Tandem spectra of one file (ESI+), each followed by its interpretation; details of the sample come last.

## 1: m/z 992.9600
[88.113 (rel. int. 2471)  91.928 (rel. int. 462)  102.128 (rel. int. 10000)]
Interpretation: Low-mass fragments fit 102.128 C6H16N+, 88.113 C5H14N+. No formula scored well. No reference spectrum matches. Retention 17.7 min.

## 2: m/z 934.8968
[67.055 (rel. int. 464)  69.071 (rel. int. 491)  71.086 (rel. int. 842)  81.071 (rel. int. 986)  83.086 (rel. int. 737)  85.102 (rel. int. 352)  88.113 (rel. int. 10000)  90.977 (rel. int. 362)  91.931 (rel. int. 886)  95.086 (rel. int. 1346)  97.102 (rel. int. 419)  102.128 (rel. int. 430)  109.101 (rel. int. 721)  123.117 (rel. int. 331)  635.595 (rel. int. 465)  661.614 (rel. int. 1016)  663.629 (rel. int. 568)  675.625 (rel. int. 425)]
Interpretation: Low-mass fragments fit 109.101 C8H13+, 95.086 C7H11+, 88.113 C5H14N+, 83.086 C6H11+, 81.071 C6H9+, 71.086 C5H11+. No formula scored well. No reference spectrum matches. Retention 17.6 min.

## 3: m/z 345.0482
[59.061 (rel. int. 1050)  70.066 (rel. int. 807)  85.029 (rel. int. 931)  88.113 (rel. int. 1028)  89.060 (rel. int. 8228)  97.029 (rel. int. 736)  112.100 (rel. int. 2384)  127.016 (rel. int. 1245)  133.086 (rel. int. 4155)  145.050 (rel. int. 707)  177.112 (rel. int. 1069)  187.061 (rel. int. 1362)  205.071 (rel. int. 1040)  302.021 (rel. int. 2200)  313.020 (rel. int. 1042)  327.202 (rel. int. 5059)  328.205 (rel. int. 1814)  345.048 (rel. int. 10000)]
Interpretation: Low-mass fragments fit 89.060 C4H9O2+, 88.113 C5H14N+, 85.029 C4H5O2+, 70.066 C4H8N+, 59.061 C2H7N2+. Commonly read as 89.060 (polyethylene glycol unit), though other structures fit. No formula scored well. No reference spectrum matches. Retention 1.7 min.

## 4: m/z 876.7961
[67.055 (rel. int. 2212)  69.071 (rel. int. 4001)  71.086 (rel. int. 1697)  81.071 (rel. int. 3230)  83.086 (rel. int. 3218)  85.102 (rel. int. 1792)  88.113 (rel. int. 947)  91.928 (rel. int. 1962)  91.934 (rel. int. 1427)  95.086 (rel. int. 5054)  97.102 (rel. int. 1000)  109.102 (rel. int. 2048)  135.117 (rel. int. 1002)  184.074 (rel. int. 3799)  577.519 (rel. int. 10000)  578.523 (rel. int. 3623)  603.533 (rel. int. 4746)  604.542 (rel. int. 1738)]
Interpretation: Low-mass fragments fit 135.117 C10H15+, 109.102 C8H13+, 97.102 C7H13+, 95.086 C7H11+, 88.113 C5H14N+, 85.102 C6H13+, 83.086 C6H11+, 81.071 C6H9+, 71.086 C5H11+, 69.071 C5H9+, 67.055 C5H7+. No formula scored well. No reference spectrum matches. Retention 17.5 min.

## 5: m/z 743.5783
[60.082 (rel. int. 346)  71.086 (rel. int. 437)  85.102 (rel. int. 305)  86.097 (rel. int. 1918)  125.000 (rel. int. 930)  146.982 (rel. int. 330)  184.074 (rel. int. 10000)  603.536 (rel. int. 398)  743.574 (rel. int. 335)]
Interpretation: Tentatively the lipid PC O-34:3 (C42H80NO7P, [M+H]+). What was isolated is the M+1 isotope of that ion. Retention 13.4 min.

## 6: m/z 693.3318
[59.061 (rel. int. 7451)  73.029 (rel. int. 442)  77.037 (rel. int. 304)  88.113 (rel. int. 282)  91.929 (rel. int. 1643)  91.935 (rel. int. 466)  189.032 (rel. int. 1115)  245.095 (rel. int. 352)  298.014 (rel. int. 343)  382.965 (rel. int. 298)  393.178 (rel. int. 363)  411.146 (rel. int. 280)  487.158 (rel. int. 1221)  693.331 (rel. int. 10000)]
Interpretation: Low-mass fragments fit 73.029 C3H5O2+, 59.061 C2H7N2+. No formula scored well. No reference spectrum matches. Retention 4.6 min.

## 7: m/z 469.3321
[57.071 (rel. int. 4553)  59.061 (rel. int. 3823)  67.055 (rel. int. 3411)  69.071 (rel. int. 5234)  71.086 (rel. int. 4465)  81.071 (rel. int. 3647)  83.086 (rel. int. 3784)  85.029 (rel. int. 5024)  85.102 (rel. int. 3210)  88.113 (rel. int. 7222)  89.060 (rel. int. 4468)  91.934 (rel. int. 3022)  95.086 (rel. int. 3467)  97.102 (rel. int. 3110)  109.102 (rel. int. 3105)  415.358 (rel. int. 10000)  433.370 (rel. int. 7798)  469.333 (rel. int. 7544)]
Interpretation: Low-mass fragments fit 109.102 C8H13+, 97.102 C7H13+, 95.086 C7H11+, 89.060 C4H9O2+, 88.113 C5H14N+, 85.102 C6H13+, 85.029 C4H5O2+, 83.086 C6H11+, 81.071 C6H9+, 71.086 C5H11+, 69.071 C5H9+, 67.055 C5H7+, 59.061 C2H7N2+, 57.071 C4H9+. Commonly read as 89.060 (polyethylene glycol unit), though other structures fit. No formula scored well. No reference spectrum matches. Retention 5.9 min.

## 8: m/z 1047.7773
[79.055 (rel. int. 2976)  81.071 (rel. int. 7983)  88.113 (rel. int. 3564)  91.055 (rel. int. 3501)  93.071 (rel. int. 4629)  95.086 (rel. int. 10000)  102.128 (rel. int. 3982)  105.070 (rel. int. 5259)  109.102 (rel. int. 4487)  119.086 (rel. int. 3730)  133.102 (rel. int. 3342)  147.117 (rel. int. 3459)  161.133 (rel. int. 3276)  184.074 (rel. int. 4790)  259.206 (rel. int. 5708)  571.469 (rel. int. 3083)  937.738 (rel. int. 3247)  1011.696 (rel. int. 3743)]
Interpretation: Low-mass fragments fit 161.133 C12H17+, 133.102 C10H13+, 119.086 C9H11+, 109.102 C8H13+, 105.070 C8H9+, 102.128 C6H16N+, 95.086 C7H11+, 93.071 C7H9+, 91.055 C7H7+, 88.113 C5H14N+, 81.071 C6H9+, 79.055 C6H7+. Commonly read as 91.055 (benzyl or tropylium), though other structures fit. No formula scored well. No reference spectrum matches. Retention 15.0 min.

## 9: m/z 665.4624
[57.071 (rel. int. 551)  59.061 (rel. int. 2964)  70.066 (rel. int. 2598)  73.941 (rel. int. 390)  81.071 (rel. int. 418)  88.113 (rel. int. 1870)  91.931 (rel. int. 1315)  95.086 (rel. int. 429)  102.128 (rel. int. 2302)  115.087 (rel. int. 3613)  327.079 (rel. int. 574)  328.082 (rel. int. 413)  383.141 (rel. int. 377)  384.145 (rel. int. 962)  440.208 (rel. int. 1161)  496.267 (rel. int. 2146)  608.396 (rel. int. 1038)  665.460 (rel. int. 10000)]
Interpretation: Low-mass fragments fit 115.087 C5H11N2O+, 102.128 C6H16N+, 95.086 C7H11+, 88.113 C5H14N+, 81.071 C6H9+, 70.066 C4H8N+, 59.061 C2H7N2+, 57.071 C4H9+. Commonly read as 70.066 (proline immonium), though other structures fit. No formula scored well. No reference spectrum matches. Retention 13.7 min.

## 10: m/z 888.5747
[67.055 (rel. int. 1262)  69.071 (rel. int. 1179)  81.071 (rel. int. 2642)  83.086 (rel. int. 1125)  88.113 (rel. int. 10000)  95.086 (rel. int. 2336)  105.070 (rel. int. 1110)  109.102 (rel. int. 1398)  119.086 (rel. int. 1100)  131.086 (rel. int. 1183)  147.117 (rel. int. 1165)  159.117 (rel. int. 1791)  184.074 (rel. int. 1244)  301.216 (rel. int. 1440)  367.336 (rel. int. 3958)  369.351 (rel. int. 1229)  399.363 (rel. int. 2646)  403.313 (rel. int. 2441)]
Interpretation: Low-mass fragments fit 147.117 C11H15+, 131.086 C10H11+, 119.086 C9H11+, 109.102 C8H13+, 105.070 C8H9+, 95.086 C7H11+, 88.113 C5H14N+, 83.086 C6H11+, 81.071 C6H9+, 69.071 C5H9+, 67.055 C5H7+. No formula scored well. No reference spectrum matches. Retention 15.0 min.

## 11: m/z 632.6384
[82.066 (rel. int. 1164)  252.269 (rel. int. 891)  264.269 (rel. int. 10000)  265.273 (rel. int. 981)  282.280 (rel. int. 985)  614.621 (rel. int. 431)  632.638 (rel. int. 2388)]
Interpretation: Tentatively the lipid Cer 42:1;O2 (C42H83NO3, [M+H-H2O]+). Retention 16.9 min.
Annotated peaks: 632.638 precursor; 282.280 C18H36NO+; 264.269 C18H34N+; 252.269 C17H34N+; 82.066 C5H8N+

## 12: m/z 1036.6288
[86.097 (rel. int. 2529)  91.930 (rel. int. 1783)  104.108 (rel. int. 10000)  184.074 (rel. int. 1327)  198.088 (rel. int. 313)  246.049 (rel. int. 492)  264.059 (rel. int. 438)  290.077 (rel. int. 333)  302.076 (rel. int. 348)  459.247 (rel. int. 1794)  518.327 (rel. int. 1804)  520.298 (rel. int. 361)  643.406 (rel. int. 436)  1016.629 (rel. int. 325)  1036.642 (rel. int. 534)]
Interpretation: Low-mass fragments fit 104.108 C5H14NO+, 86.097 C5H12N+. Commonly read as 104.108 (choline), though other structures fit. No formula scored well. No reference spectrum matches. Retention 3.9 min.

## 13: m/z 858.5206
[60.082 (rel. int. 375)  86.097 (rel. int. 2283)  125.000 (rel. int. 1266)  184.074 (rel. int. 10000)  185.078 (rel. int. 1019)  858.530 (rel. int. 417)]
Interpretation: Ion formula probably C46H78NNaO10P+. Another ion of the same compound would help confirm this. Retention 12.0 min.
Annotated peaks: 858.530 precursor; 86.097 C5H12N+

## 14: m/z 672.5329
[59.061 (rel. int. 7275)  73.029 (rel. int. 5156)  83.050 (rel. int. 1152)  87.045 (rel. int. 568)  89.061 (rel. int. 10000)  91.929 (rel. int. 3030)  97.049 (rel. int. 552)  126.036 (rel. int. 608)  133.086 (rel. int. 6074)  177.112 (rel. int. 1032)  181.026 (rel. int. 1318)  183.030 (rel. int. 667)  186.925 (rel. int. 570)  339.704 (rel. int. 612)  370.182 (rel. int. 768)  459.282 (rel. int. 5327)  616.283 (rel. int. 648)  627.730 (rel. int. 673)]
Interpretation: Low-mass fragments fit 89.061 C4H9O2+, 87.045 C4H7O2+, 73.029 C3H5O2+, 59.061 C2H7N2+. Commonly read as 89.061 (polyethylene glycol unit), though other structures fit. No formula scored well. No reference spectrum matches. Retention 4.5 min.

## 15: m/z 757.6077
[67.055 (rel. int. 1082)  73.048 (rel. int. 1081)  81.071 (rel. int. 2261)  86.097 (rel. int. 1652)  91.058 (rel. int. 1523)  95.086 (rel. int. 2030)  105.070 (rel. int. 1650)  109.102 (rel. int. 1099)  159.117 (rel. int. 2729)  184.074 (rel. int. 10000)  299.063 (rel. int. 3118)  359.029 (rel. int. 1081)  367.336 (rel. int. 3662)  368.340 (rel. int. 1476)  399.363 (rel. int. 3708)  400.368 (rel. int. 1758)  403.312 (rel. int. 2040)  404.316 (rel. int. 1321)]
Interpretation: Low-mass fragments fit 109.102 C8H13+, 105.070 C8H9+, 95.086 C7H11+, 86.097 C5H12N+, 81.071 C6H9+, 67.055 C5H7+. No formula scored well. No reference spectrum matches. Retention 16.5 min.

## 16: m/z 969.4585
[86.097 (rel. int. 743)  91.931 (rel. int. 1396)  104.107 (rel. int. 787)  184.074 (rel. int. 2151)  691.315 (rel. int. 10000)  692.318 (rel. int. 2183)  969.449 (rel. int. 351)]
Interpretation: Low-mass fragments fit 104.107 C5H14NO+, 86.097 C5H12N+. No formula scored well. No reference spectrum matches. Retention 4.9 min.

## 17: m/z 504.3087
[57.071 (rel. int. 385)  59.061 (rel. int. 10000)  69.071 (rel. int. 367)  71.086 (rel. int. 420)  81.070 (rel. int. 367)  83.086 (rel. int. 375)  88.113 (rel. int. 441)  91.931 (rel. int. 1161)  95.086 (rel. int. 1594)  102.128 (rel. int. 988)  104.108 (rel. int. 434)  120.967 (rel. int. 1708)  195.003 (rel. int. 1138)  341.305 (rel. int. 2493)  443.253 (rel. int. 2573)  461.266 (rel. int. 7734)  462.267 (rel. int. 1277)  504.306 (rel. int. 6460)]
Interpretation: The ion is C23H48NNaO7P+. Retention 5.1 min.
Annotated peaks: 504.306 precursor; 461.266 C21H43NaO7P+ (C2H5N lost); 443.253 C21H41NaO6P+ (C2H7NO lost); 341.305 C21H41O3+; 195.003 C3H9NaO6P+; 104.108 C5H14NO+; 102.128 C6H16N+; 95.086 C7H11+; 88.113 C5H14N+; 71.086 C5H11+

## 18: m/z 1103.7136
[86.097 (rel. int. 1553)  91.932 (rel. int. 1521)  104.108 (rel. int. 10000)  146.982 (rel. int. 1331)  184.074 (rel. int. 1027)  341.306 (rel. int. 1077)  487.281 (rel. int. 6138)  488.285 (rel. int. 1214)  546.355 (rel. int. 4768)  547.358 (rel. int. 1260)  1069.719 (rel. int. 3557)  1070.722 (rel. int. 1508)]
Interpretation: Low-mass fragments fit 104.108 C5H14NO+, 86.097 C5H12N+. Commonly read as 104.108 (choline), though other structures fit. No formula scored well. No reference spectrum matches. Retention 5.0 min.

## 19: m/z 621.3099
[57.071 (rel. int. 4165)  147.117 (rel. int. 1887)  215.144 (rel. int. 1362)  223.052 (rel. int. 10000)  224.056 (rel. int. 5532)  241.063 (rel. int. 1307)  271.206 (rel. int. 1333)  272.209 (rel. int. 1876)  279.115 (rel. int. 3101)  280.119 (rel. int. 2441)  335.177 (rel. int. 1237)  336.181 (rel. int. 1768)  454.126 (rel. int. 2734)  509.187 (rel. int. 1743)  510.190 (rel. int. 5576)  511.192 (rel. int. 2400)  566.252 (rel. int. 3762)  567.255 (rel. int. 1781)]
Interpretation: Likely formula C33H50O7P2 ([M+H]+, ion C33H51O7P2+). A better scan would help confirm this. Retention 6.7 min.
Chance of each structure for C33H50O7P2 [M+H]+: 0.30 CC(C)(C)c1ccc(OP2OCC3(CO2)COP(=O)(Oc2ccc(C(C)(C)C)cc2C(C)(C)C)OC3)c(C(C)(C)C)c1; 0.70 something else
Annotated peaks: 509.187 C25H35O7P2+; 271.206 C19H27O+; 241.063 C11H14O4P+; 215.144 C15H19O+; 147.117 C11H15+; 57.071 C4H9+

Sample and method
Source: Homo sapiens
Acquired on: Q-Exactive
Preparation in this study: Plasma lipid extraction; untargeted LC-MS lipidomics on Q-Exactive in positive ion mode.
Clinical group: normal control
Method: positive mode LC-MS, Q-Exactive
Material: plasma
Dataset: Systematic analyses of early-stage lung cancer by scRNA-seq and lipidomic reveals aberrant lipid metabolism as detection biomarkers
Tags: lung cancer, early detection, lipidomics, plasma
